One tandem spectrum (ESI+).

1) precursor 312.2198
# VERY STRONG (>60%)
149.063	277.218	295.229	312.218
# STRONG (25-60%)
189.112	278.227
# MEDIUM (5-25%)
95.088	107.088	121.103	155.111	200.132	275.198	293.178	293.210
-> By mass alone: 121.103 C9H13+. RT 4.2 min.

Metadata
Source: Homo sapiens
Instrument: maXis
Preparation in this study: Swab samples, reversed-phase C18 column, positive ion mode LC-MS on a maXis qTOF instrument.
Method: C18 column, positive mode, maXis
Material: swab, mouth
Project: Surferbiome Morocco
